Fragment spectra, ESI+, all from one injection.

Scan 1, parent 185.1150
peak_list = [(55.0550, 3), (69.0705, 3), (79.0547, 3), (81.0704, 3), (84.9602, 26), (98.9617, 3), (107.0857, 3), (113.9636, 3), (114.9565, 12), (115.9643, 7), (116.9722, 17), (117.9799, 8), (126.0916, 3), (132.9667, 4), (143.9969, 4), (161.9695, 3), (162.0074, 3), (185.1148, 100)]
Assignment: Likely inorganic or metal-containing ion. This scan alone may not settle the call. Retention time: 215 s.

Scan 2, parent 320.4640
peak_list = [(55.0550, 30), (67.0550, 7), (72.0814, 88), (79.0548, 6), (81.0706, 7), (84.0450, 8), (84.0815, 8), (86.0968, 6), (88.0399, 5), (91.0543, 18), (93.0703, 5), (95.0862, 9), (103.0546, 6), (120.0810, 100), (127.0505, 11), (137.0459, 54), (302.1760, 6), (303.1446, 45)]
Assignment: Fragments with one fitting formula: 120.0810 C8H10N+, 103.0546 C8H7+, 95.0862 C7H11+, 93.0703 C7H9+, 91.0543 C7H7+, 88.0399 C3H6NO2+, 86.0968 C5H12N+, 84.0815 C5H10N+, 84.0450 C4H6NO+, 81.0706 C6H9+, 79.0548 C6H7+, 72.0814 C4H10N+, 67.0550 C5H7+, 55.0550 C4H7+. Retention time: 215 s.

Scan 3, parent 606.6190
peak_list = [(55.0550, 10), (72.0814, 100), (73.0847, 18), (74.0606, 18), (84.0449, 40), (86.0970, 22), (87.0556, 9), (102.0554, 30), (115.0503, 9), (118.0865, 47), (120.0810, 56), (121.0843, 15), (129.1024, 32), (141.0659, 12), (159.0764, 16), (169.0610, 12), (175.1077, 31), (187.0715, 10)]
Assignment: Candidate ion formulas, none certain: C40H80NO2+, score 0.53. If C40H80NO2+: fragment formulas: 120.0810 C8H10N+, 118.0865 C5H12NO2+, 102.0554 C4H8NO2+, 86.0970 C5H12N+, 84.0449 C4H6NO+, 74.0606 C3H8NO+, 72.0814 C4H10N+, 55.0550 C4H7+. Retention time: 215 s.

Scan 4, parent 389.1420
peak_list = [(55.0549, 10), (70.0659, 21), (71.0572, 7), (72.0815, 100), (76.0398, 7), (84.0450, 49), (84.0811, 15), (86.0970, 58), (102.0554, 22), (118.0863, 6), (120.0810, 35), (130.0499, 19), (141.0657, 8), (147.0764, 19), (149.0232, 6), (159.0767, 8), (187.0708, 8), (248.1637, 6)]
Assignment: Fragments with one fitting formula: 120.0810 C8H10N+, 118.0863 C5H12NO2+, 102.0554 C4H8NO2+, 86.0970 C5H12N+, 84.0811 C5H10N+, 84.0450 C4H6NO+, 76.0398 C2H6NO2+, 72.0815 C4H10N+, 70.0659 C4H8N+, 55.0549 C4H7+. Retention time: 216 s.

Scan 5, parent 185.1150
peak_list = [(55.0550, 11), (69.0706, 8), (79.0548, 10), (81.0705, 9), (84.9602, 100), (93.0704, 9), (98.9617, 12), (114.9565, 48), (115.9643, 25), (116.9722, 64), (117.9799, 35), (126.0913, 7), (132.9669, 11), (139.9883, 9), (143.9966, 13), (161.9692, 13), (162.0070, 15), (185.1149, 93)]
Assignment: Likely inorganic or metal-containing ion. This scan alone may not settle the call. Retention time: 217 s.

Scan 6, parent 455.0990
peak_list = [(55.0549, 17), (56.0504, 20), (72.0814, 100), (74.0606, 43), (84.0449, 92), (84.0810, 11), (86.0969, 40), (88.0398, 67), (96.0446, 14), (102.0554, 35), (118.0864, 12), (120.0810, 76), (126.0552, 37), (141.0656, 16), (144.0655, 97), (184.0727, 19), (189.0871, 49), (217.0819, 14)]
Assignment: Fragments with one fitting formula: 120.0810 C8H10N+, 118.0864 C5H12NO2+, 102.0554 C4H8NO2+, 88.0398 C3H6NO2+, 86.0969 C5H12N+, 84.0810 C5H10N+, 84.0449 C4H6NO+, 74.0606 C3H8NO+, 72.0814 C4H10N+, 56.0504 C3H6N+, 55.0549 C4H7+. Retention time: 217 s.

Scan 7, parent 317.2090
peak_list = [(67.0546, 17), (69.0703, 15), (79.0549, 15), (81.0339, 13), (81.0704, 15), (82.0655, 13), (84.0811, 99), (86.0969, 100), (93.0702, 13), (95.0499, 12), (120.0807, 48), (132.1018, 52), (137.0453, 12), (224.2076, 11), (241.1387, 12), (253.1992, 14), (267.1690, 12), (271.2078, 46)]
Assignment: Fragments with one fitting formula: 93.0702 C7H9+, 86.0969 C5H12N+, 84.0811 C5H10N+, 82.0655 C5H8N+, 81.0704 C6H9+, 79.0549 C6H7+, 69.0703 C5H9+, 67.0546 C5H7+. Retention time: 217 s.

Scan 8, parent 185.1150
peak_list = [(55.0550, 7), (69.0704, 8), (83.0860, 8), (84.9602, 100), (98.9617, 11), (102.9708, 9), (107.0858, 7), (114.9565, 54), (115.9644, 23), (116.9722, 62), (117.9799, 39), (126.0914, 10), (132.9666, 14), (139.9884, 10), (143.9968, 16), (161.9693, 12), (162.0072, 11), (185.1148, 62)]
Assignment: Likely inorganic or metal-containing ion. This scan alone may not settle the call. Retention time: 218 s.

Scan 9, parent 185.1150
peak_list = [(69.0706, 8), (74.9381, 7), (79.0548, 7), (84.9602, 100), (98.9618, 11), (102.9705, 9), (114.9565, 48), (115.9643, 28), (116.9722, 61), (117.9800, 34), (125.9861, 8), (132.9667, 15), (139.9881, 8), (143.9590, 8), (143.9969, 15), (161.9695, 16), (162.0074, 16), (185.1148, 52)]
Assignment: Likely inorganic or metal-containing ion. This scan alone may not settle the call. Retention time: 220 s.

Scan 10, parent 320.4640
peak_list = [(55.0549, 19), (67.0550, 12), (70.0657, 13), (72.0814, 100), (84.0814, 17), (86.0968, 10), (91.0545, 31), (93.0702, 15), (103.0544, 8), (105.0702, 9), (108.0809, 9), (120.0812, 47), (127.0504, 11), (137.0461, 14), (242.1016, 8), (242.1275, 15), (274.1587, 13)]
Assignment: Fragments with one fitting formula: 120.0812 C8H10N+, 108.0809 C7H10N+, 105.0702 C8H9+, 103.0544 C8H7+, 93.0702 C7H9+, 91.0545 C7H7+, 86.0968 C5H12N+, 84.0814 C5H10N+, 72.0814 C4H10N+, 70.0657 C4H8N+, 67.0550 C5H7+, 55.0549 C4H7+. Retention time: 220 s.

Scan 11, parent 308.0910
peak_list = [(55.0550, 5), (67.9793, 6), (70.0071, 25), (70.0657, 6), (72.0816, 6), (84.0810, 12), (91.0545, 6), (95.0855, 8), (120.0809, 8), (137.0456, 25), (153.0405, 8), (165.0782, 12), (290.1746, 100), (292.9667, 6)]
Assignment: Fragments with one fitting formula: 120.0809 C8H10N+, 91.0545 C7H7+, 84.0810 C5H10N+, 72.0816 C4H10N+, 70.0657 C4H8N+, 55.0550 C4H7+. Retention time: 220 s.

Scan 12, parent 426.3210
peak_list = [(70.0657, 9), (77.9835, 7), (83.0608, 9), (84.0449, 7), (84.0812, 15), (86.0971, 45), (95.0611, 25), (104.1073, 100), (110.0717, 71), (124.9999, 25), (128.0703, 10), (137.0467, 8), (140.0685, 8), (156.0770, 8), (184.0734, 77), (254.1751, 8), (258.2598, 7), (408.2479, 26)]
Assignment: Fragments with one fitting formula: 104.1073 C5H14NO+, 95.0611 C5H7N2+, 86.0971 C5H12N+, 84.0812 C5H10N+, 84.0449 C4H6NO+, 83.0608 C4H7N2+, 70.0657 C4H8N+. Retention time: 221 s.

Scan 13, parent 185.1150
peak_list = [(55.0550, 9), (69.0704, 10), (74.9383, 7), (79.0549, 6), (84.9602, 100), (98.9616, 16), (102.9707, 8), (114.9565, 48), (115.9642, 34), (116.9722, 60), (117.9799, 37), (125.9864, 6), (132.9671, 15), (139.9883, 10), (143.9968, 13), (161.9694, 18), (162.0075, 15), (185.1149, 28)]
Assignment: Likely inorganic or metal-containing ion. This scan alone may not settle the call. Retention time: 221 s.

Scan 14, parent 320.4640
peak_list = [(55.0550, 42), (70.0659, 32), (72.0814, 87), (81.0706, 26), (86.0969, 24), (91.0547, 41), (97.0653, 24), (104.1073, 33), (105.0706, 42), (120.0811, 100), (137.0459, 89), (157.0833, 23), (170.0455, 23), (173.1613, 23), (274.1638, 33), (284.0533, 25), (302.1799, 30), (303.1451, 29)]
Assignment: Fragments with one fitting formula: 120.0811 C8H10N+, 105.0706 C8H9+, 104.1073 C5H14NO+, 91.0547 C7H7+, 86.0969 C5H12N+, 81.0706 C6H9+, 72.0814 C4H10N+, 70.0659 C4H8N+, 55.0550 C4H7+. Retention time: 221 s.

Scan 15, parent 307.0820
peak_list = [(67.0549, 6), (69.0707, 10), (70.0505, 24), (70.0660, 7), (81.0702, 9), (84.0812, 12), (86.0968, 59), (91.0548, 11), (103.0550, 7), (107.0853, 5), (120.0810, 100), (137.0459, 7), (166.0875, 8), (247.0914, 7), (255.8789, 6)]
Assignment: Best ion formula, uncertain: C16H11N4O3+. This spectrum alone may not be enough to confirm it. Retention time: 222 s.

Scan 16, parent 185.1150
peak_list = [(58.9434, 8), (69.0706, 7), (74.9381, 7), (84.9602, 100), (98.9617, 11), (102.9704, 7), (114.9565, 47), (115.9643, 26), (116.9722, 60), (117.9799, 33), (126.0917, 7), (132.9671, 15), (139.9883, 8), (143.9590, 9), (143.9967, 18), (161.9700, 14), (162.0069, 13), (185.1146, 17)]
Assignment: Likely inorganic or metal-containing ion. This scan alone may not settle the call. Retention time: 222 s.

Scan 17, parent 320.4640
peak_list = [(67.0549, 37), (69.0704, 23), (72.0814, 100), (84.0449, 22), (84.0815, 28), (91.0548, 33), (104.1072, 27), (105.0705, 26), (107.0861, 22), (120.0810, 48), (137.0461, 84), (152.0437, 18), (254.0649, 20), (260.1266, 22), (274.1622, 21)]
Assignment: Fragments with one fitting formula: 120.0810 C8H10N+, 107.0861 C8H11+, 105.0705 C8H9+, 104.1072 C5H14NO+, 91.0548 C7H7+, 84.0815 C5H10N+, 84.0449 C4H6NO+, 72.0814 C4H10N+, 69.0704 C5H9+, 67.0549 C5H7+. Retention time: 223 s.

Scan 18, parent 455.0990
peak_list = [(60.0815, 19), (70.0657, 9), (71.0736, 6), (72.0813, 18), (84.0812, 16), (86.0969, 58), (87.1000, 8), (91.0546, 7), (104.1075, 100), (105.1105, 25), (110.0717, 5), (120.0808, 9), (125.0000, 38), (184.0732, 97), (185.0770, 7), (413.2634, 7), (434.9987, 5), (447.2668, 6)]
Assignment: Fragments with one fitting formula: 104.1075 C5H14NO+, 91.0546 C7H7+, 86.0969 C5H12N+, 84.0812 C5H10N+, 72.0813 C4H10N+, 70.0657 C4H8N+, 60.0815 C3H10N+. Retention time: 223 s.

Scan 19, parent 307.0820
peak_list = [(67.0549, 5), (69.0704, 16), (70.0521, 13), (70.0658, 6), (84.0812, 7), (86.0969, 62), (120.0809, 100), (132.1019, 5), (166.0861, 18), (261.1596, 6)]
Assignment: Best ion formula, uncertain: C16H11N4O3+. This spectrum alone may not be enough to confirm it. Retention time: 223 s.

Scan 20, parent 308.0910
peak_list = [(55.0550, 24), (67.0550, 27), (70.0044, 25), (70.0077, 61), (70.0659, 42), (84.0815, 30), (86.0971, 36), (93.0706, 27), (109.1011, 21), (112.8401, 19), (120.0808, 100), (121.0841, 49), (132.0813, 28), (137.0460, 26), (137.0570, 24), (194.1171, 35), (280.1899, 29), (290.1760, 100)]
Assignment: Fragments with one fitting formula: 132.0813 C9H10N+, 93.0706 C7H9+, 86.0971 C5H12N+, 84.0815 C5H10N+, 70.0659 C4H8N+, 67.0550 C5H7+, 55.0550 C4H7+. Retention time: 223 s.

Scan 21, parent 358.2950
peak_list = [(55.0551, 34, "C4H7+"), (67.0549, 30, "C5H7+"), (68.0502, 47), (70.0657, 37), (72.0814, 51), (79.0549, 35, "C6H7+"), (84.0813, 84), (86.0970, 45), (89.0601, 46), (93.0702, 32, "C7H9+"), (108.0814, 31), (118.0654, 33), (130.0654, 41), (133.0860, 45), (146.0599, 100), (171.1129, 35), (281.1481, 30), (314.1616, 31)]
Assignment: Best ion formula, uncertain: C20H40NO4+. This scan alone may not settle the call. Retention time: 224 s.

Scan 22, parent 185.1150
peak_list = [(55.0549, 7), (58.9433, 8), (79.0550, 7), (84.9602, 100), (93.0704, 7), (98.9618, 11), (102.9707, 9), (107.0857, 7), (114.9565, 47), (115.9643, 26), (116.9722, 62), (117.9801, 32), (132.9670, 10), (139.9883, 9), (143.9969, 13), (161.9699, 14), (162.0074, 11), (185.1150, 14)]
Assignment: Likely inorganic or metal-containing ion. This scan alone may not settle the call. Retention time: 224 s.

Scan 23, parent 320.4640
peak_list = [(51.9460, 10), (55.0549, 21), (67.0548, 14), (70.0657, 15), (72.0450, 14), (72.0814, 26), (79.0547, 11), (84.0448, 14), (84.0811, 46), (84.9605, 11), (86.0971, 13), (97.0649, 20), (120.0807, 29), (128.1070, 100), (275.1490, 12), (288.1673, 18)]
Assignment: Fragments with one fitting formula: 86.0971 C5H12N+, 84.0811 C5H10N+, 84.0448 C4H6NO+, 79.0547 C6H7+, 72.0814 C4H10N+, 72.0450 C3H6NO+, 70.0657 C4H8N+, 67.0548 C5H7+, 55.0549 C4H7+. Retention time: 224 s.

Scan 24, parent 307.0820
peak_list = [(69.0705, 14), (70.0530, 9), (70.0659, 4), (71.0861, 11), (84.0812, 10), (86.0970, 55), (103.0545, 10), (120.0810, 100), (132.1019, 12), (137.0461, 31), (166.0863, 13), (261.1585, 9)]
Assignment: Fragments with one fitting formula: 120.0810 C8H10N+, 103.0545 C8H7+, 86.0970 C5H12N+, 84.0812 C5H10N+, 71.0861 C5H11+, 69.0705 C5H9+. Retention time: 225 s.

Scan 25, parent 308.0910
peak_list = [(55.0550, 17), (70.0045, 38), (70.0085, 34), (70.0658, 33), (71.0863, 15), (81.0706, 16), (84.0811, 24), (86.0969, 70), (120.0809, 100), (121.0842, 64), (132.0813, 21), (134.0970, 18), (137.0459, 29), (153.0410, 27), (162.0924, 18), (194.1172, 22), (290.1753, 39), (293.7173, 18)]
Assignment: Candidate ion formulas, none certain: C10H18N3O6S+, score 0.14. Fragments with one fitting formula: 134.0970 C9H12N+, 132.0813 C9H10N+, 120.0809 C8H10N+, 86.0969 C5H12N+, 84.0811 C5H10N+, 81.0706 C6H9+, 71.0863 C5H11+, 70.0658 C4H8N+, 55.0550 C4H7+. Retention time: 225 s.

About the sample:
Sample origin: Papio
Instrument: Q Exactive
Preparation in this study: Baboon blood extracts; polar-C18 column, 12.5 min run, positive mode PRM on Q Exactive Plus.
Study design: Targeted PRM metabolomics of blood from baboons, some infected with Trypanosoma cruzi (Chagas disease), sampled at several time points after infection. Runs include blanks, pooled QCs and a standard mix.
Sample metadata: method: polar-C18, positive PRM, Q Exactive Plus; material: blood
Study: Massive UTEP BB Pos PRM 04192019
